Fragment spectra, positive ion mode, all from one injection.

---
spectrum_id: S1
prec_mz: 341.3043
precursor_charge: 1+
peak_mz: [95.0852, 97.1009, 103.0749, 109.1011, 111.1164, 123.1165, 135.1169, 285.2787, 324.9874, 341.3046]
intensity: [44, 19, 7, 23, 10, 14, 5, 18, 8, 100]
Tentatively the lipid MG 18:0 (C21H42O4, [M+H-H2O]+). Eluted at 3824 s.
Annotated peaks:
- m/z 341.3046 C21H41O3+ (precursor)
- m/z 285.2787 C18H37O2+ (C3H4O lost)
- m/z 135.1169 C10H15+
- m/z 123.1165 C9H15+
- m/z 111.1164 C8H15+
- m/z 109.1011 C8H13+
- m/z 103.0749 C5H11O2+
- m/z 97.1009 C7H13+
- m/z 95.0852 C7H11+

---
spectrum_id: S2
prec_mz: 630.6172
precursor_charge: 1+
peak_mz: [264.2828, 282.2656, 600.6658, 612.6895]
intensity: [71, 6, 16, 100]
Ion formula C42H80NO2+; adduct and structure open. A better scan would help confirm this. Much of the strong signal is not assigned to this ion. Eluted at 3828 s.

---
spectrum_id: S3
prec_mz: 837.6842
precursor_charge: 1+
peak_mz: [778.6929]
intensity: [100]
Ion formula C47H95N2NaO6P+; adduct and structure open. A better scan would help confirm this. Eluted at 3844 s.

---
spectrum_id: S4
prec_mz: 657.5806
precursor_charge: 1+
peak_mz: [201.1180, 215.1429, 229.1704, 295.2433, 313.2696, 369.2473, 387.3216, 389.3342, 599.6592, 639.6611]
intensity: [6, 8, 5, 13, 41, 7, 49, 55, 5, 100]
Ion formula C43H77O4+; adduct and structure open. A better scan would help confirm this. Much of the strong signal is not assigned to this ion. Eluted at 3847 s.

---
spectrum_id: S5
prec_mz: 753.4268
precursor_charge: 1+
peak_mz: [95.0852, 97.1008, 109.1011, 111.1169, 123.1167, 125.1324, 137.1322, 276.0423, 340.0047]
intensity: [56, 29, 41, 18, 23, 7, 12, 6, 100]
Low-mass fragments fit 137.1322 C10H17+, 125.1324 C9H17+, 123.1167 C9H15+, 111.1169 C8H15+, 109.1011 C8H13+, 97.1008 C7H13+, 95.0852 C7H11+. No formula scored well. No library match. Eluted at 3849 s.

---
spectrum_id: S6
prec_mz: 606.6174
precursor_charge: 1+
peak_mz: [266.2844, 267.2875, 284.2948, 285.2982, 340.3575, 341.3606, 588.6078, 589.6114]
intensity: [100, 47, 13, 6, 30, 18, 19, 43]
Ion C40H80NO2+, likely [M+H]+ of C40H79NO2; structure open. Eluted at 3851 s.
Annotated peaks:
- m/z 588.6078 C40H78NO+ (H2O lost)
- m/z 340.3575 C22H46NO+
- m/z 284.2948 C18H38NO+
- m/z 266.2844 C18H36N+
Chance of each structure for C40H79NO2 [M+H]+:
- N-[(E,2S,3R)-3-hydroxyoctadec-4-en-2-yl]docosanamide, CCCCCCCCCCCCCC=CC(O)C(C)NC(=O)CCCCCCCCCCCCCCCCCCCCC, p=30%
- something else, p=70%

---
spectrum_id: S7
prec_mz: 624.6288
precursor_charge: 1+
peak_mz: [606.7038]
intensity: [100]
Ion formula probably C40H82NO3+. Much of the strong signal is not assigned to this ion. Eluted at 3870 s.

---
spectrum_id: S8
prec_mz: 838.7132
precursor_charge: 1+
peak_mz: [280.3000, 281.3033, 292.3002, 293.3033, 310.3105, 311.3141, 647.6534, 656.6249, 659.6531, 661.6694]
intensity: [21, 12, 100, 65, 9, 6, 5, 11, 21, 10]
Tentatively the lipid HexCer 44:2;O2 (C50H95NO8, [M+H]+). Eluted at 3871 s.
Annotated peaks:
- m/z 656.6249 C48H80+•
- m/z 310.3105 C20H40NO+
- m/z 292.3002 C20H38N+
- m/z 280.3000 C19H38N+

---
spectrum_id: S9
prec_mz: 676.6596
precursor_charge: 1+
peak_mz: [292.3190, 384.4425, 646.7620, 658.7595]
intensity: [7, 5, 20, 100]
Reads as inorganic or metal-containing ion. A better scan would help confirm this. Eluted at 3874 s.

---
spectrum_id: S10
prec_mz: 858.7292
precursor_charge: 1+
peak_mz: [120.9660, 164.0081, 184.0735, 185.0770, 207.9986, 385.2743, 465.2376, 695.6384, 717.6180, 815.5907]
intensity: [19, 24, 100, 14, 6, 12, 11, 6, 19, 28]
Tentatively the lipid PC O-42:1 (C50H100NO7P, [M+H]+). Eluted at 3874 s.
Annotated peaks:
- m/z 717.6180 C42H86O6P+ (C8H15NO lost)
- m/z 385.2743 C25H37O3+
- m/z 184.0735 C5H15NO4P+

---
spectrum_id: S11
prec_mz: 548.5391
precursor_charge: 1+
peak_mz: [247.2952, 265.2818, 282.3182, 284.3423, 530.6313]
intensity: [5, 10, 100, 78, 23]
Ion formula C36H70NO2+; adduct and structure open. A better scan would help confirm this. Much of the strong signal is not assigned to this ion. Eluted at 3880 s.

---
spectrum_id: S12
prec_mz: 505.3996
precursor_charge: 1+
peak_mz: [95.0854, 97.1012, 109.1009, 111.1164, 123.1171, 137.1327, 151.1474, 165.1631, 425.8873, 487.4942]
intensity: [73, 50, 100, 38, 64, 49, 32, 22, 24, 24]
Ion formula probably C30H53N2O4+. A better scan would help confirm this. Eluted at 3882 s.
Annotated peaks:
- m/z 165.1631 C12H21+
- m/z 151.1474 C11H19+
- m/z 137.1327 C10H17+
- m/z 123.1171 C9H15+
- m/z 111.1164 C8H15+
- m/z 109.1009 C8H13+
- m/z 97.1012 C7H13+
- m/z 95.0854 C7H11+

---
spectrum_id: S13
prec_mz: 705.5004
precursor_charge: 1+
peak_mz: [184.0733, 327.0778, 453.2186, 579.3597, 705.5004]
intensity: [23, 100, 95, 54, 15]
Ion formula probably C45H70O4P+. Eluted at 3889 s.
Annotated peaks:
- m/z 705.5004 C45H70O4P+ (precursor)
- m/z 579.3597 C36H52O4P+ (C9H18 lost)
- m/z 453.2186 C27H34O4P+
- m/z 327.0778 C18H16O4P+
Chance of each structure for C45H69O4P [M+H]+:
- tris(2-nonylphenyl) phosphate, CCCCCCCCCc1ccccc1OP(=O)(Oc1ccccc1CCCCCCCCC)Oc1ccccc1CCCCCCCCC, p=9%
- tris[2-(7-methyloctyl)phenyl] phosphate, CC(C)CCCCCCc1ccccc1OP(=O)(Oc1ccccc1CCCCCCC(C)C)Oc1ccccc1CCCCCCC(C)C, p=7%
- tris(4-nonylphenyl) phosphate, CCCCCCCCCc1ccc(OP(=O)(Oc2ccc(CCCCCCCCC)cc2)Oc2ccc(CCCCCCCCC)cc2)cc1, p=7%
- CCCCCCC(C)(C)c1ccc(OP(=O)(Oc2ccc(C(C)(C)CCCCCC)cc2)Oc2ccc(C(C)(C)CCCCCC)cc2)cc1 (in silico), p=4%
- something else, p=73%

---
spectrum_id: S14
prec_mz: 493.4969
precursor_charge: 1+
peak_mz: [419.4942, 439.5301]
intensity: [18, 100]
Ion formula probably C33H65O2+. A better scan would help confirm this. Much of the strong signal is not assigned to this ion. Eluted at 3893 s.

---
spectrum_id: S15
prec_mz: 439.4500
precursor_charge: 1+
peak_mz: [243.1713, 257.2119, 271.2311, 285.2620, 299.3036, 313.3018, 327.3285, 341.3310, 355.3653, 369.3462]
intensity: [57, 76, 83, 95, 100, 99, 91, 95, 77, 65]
Ion formula probably C29H59O2+. A better scan would help confirm this. Much of the strong signal is not assigned to this ion. Eluted at 3893 s.

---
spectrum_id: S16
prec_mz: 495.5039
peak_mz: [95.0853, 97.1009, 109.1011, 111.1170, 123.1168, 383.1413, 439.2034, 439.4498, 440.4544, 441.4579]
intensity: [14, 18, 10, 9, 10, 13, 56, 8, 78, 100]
Low-mass fragments fit 123.1168 C9H15+, 111.1170 C8H15+, 109.1011 C8H13+, 97.1009 C7H13+, 95.0853 C7H11+. No formula scored well. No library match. Eluted at 3901 s.

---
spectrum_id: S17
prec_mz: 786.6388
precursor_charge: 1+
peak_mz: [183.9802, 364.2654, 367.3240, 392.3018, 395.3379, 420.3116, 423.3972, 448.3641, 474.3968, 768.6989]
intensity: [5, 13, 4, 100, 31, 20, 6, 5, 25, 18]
Ion formula probably C45H89NO7P+. A better scan would help confirm this. Eluted at 3907 s.

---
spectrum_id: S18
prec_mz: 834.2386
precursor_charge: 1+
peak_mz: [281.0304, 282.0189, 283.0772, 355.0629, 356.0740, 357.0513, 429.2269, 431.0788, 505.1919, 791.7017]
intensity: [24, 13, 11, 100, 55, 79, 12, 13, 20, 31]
Reads as siloxane background ion. A better scan would help confirm this. Eluted at 3912 s.

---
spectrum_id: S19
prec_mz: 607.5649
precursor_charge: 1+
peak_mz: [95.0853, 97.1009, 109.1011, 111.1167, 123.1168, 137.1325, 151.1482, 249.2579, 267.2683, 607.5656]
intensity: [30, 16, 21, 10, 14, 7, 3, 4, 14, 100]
Ion formula C39H75O4+; adduct and structure open. Eluted at 3913 s.
Annotated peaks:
- m/z 607.5656 C39H75O4+ (precursor)
- m/z 267.2683 C18H35O+
- m/z 249.2579 C18H33+
- m/z 151.1482 C11H19+
- m/z 137.1325 C10H17+
- m/z 123.1168 C9H15+
- m/z 111.1167 C8H15+
- m/z 109.1011 C8H13+
- m/z 97.1009 C7H13+
- m/z 95.0853 C7H11+

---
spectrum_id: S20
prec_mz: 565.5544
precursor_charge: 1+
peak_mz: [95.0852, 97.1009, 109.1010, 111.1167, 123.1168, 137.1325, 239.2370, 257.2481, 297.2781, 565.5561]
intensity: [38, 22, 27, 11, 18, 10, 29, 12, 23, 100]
Ion formula probably C37H73O3+. This ion alone may not settle the call. Eluted at 3914 s.
Annotated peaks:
- m/z 565.5561 C37H73O3+ (precursor)
- m/z 297.2781 C19H37O2+
- m/z 257.2481 C16H33O2+
- m/z 239.2370 C16H31O+
- m/z 137.1325 C10H17+
- m/z 123.1168 C9H15+
- m/z 111.1167 C8H15+
- m/z 109.1010 C8H13+
- m/z 97.1009 C7H13+
- m/z 95.0852 C7H11+

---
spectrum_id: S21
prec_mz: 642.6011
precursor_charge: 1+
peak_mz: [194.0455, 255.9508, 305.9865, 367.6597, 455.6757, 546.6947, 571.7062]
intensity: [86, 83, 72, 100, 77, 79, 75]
Reads as inorganic or metal-containing ion. Eluted at 3918 s.

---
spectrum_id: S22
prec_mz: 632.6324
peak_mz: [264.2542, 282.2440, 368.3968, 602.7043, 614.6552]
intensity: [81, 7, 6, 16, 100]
Ion formula C42H82NO2+; adduct and structure open. A better scan would help confirm this. Much of the strong signal is not assigned to this ion. Eluted at 3935 s.

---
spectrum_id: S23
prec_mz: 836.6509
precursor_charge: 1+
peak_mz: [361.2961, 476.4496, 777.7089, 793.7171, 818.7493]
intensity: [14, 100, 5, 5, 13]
Ion formula C49H91NO7P+; adduct and structure open. A better scan would help confirm this. Eluted at 3945 s.

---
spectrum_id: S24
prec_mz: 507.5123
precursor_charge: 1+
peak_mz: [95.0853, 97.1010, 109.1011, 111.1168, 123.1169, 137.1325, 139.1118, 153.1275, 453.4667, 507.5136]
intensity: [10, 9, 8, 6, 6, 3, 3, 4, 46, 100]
Ion formula probably C34H67O2+. Eluted at 3946 s.
Annotated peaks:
- m/z 507.5136 C34H67O2+ (precursor)
- m/z 453.4667 C30H61O2+ (C4H6 lost)
- m/z 153.1275 C10H17O+
- m/z 139.1118 C9H15O+
- m/z 137.1325 C10H17+
- m/z 123.1169 C9H15+
- m/z 111.1168 C8H15+
- m/z 109.1011 C8H13+
- m/z 97.1010 C7H13+
- m/z 95.0853 C7H11+

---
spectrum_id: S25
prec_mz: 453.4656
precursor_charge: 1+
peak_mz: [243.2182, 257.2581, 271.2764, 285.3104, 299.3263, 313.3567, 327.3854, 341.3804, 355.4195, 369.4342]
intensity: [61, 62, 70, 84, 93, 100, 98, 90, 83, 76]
Ion formula probably C30H61O2+. Much of the strong signal is not assigned to this ion. Eluted at 3946 s.

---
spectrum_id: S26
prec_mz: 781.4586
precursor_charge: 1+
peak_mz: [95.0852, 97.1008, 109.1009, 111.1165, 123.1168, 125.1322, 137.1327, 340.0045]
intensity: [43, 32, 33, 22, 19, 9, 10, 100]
Low-mass fragments fit 137.1327 C10H17+, 125.1322 C9H17+, 123.1168 C9H15+, 111.1165 C8H15+, 109.1009 C8H13+, 97.1008 C7H13+, 95.0852 C7H11+. No formula scored well. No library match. Eluted at 3953 s.

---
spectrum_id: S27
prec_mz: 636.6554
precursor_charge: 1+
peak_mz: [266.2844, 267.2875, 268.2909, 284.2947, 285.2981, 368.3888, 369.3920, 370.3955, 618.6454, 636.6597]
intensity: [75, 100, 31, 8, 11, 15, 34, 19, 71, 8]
Ion formula probably C42H84NO2+. The selected precursor is its M+2 isotope peak. Eluted at 3955 s.

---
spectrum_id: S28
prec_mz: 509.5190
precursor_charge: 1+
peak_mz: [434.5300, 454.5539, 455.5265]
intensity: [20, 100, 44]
Reads as inorganic or metal-containing ion. Eluted at 3956 s.

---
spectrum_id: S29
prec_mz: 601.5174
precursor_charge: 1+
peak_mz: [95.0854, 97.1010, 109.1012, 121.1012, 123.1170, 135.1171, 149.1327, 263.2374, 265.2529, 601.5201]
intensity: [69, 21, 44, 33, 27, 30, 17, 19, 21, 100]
Ion C39H69O4+, likely [M+H-H2O]+ of C39H70O5; structure open. Eluted at 3961 s.
Annotated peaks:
- m/z 601.5201 C39H69O4+ (precursor)
- m/z 265.2529 C18H33O+
- m/z 263.2374 C18H31O+
- m/z 149.1327 C11H17+
- m/z 135.1171 C10H15+
- m/z 123.1170 C9H15+
- m/z 121.1012 C9H13+
- m/z 109.1012 C8H13+
- m/z 97.1010 C7H13+
- m/z 95.0854 C7H11+

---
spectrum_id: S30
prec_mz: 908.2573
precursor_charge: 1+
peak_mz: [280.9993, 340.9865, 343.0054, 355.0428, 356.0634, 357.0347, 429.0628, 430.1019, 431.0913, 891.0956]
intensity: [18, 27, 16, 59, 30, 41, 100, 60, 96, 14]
Reads as siloxane background ion. A better scan would help confirm this. Eluted at 3987 s.

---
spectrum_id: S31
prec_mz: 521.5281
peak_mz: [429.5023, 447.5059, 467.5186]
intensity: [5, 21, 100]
Reads as inorganic or metal-containing ion. A better scan would help confirm this. Eluted at 3998 s.

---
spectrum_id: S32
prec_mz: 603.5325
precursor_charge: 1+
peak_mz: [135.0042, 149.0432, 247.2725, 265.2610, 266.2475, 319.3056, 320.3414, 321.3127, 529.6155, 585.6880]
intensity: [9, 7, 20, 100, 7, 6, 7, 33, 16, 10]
Ion formula C39H71O4+; adduct and structure open. A better scan would help confirm this. Eluted at 4003 s.

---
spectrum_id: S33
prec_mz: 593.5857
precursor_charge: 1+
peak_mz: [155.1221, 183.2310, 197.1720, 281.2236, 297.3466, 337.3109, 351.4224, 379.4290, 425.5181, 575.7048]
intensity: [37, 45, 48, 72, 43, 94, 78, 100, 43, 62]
Ion formula probably C39H77O3+. Eluted at 4010 s.

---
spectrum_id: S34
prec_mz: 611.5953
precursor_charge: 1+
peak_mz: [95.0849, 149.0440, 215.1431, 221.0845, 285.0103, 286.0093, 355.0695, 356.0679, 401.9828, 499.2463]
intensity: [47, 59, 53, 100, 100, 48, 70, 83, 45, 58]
Low-mass fragments fit 95.0849 C7H11+. No formula scored well. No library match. Eluted at 4012 s.

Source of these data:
Organism: Homo sapiens
Acquired on: LTQ Orbitrap Velos
Method: lipidomics, positive mode
Treatment: MERS-CoV delta35 mutant infection
Material: Calu-3 2B4 cells
Time: 7 hours
Title: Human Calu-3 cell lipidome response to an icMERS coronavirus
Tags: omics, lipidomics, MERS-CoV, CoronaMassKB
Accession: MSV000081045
